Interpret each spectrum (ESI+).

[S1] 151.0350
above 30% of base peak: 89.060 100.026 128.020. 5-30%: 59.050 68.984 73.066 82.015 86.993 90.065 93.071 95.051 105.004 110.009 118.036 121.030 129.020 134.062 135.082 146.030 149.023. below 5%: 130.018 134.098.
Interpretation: Probably not a sample metabolite as such: magnesium adduct ion, MgC5H7N2O2+. RT = 1.2 min

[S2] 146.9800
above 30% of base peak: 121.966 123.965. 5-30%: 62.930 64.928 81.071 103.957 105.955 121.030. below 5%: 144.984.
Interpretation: Likely inorganic or metal-containing ion. RT = 1.2 min

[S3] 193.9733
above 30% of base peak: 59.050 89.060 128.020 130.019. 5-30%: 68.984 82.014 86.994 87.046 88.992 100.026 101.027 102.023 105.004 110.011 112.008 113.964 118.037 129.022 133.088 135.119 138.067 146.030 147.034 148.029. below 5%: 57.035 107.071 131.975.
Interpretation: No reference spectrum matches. No confident formula. RT = 1.2 min

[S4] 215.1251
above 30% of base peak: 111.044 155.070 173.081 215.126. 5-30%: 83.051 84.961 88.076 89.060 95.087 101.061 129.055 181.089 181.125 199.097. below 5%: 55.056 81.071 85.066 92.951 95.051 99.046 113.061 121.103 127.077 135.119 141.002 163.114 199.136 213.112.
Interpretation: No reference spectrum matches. No confident formula. By mass alone: 89.060 C4H9O2+. RT = 1.3 min

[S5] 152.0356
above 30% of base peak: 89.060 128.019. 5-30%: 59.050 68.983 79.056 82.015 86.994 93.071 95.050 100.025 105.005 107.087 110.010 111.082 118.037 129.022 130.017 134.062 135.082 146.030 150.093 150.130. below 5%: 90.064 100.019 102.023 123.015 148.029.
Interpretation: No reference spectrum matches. No confident formula. By mass alone: 89.060 C4H9O2+. Often a marker: 89.060 (polyethylene glycol unit); isomers are possible. RT = 1.3 min

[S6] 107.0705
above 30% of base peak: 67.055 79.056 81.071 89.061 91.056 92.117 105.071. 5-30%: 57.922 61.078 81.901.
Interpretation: Ion C4H11O3+, likely [M+H]+ of C4H10O3; structure open. Some main peaks are unassigned, so the spectrum may be mixed. RT = 1.3 min

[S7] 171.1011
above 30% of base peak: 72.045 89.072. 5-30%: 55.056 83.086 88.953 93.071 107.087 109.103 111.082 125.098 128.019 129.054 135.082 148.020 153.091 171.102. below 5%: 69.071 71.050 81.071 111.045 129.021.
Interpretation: Ion formula probably C9H15O3+. This ion alone may not settle the call. RT = 1.3 min

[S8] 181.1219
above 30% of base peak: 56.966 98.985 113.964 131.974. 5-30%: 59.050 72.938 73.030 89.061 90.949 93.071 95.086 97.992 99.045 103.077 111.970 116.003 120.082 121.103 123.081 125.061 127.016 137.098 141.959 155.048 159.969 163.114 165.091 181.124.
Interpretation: Ion C11H17O2+, likely [M+H]+ of C11H16O2; structure open. Some main peaks are unassigned, so the spectrum may be mixed. RT = 1.3 min

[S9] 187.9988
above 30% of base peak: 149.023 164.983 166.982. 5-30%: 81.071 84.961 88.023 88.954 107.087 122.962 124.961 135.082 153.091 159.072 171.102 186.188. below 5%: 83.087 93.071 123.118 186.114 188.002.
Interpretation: Likely inorganic or metal-containing ion. RT = 1.3 min

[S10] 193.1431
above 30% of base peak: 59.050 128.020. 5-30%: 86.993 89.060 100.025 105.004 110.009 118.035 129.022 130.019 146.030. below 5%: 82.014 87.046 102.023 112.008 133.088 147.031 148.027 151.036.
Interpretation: Ion formula probably C9H21O4+. The call may need more than this one scan. Some main peaks are unassigned, so the spectrum may be mixed. RT = 1.3 min

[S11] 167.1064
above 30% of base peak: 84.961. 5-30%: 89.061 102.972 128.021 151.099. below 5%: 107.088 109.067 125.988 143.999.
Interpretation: Ion formula probably C10H15O2+. Some main peaks are unassigned, so the spectrum may be mixed. RT = 1.3 min

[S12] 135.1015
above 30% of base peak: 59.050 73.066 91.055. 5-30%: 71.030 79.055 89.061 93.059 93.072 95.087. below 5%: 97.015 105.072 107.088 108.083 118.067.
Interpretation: Ion C6H15O3+, likely [M+H]+ of C6H14O3; structure open. RT = 1.3 min.
Annotated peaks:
- 59.050 C3H7O+ loss of C3H8O2
- 73.066 C4H9O+ loss of C2H6O2
Possible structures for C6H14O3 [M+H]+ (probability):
- 2-(2-Ethoxyethoxy)ethanol, CCOCCOCCO (0.34)
- Diglyme, COCCOCCOC (0.06)
- other (0.60)

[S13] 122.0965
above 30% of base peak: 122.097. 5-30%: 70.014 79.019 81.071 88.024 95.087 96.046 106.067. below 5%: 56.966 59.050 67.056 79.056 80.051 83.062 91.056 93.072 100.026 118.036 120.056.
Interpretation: Composition C8H12N+; not identified further. A better scan would help confirm this. RT = 1.3 min

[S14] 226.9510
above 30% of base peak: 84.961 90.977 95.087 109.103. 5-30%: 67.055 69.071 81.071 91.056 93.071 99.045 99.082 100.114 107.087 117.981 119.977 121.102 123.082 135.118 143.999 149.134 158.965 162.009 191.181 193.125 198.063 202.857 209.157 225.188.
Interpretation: Likely inorganic or metal-containing ion. A better scan would help confirm this. RT = 1.3 min

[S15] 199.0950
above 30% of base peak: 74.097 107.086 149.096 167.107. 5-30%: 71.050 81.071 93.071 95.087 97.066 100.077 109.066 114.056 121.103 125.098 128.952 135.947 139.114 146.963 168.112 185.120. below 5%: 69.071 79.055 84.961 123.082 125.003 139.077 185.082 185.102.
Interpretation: Ion formula probably C10H15O4+. The call may need more than this one scan. RT = 1.4 min

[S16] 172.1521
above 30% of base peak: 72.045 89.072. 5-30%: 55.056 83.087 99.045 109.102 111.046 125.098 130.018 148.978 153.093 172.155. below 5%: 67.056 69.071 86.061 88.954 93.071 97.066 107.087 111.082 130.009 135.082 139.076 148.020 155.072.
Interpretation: Tentatively 3-Cyclohexyl-1,1-dimethylurea, CN(C)C(=O)NC1CCCCC1 (C9H18N2O, [M+H]+). What was isolated is the M+1 isotope of that ion. RT = 1.4 min

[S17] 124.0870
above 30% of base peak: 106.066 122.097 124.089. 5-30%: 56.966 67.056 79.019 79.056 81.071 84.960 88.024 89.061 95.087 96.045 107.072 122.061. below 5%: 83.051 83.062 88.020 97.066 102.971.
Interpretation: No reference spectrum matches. No confident formula. By mass alone: 81.071 C6H9+. RT = 1.4 min

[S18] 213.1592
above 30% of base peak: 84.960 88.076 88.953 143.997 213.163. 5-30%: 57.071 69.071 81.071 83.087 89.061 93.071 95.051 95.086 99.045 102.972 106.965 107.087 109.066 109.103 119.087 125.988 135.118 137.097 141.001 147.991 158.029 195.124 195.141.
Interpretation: Ion formula probably C11H21N2O2+. The call may need more than this one scan. Some main peaks are unassigned, so the spectrum may be mixed. RT = 1.4 min

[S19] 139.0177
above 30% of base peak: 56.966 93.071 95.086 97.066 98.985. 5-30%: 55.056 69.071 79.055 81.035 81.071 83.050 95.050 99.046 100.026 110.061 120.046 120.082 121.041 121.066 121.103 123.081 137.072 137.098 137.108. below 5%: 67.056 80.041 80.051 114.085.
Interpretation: Probably not a sample metabolite as such: calcium adduct ion, CaC4H7N2O+. A better scan would help confirm this. RT = 1.4 min

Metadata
Species named by the depositors: Law enforcement seizures, Powder
Preparation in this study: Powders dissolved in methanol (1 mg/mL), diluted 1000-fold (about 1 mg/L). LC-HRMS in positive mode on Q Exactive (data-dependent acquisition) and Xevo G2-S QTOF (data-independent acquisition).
Run details: extract: methanol; material: seized new psychoactive substance powder dissolved in methanol
Dataset: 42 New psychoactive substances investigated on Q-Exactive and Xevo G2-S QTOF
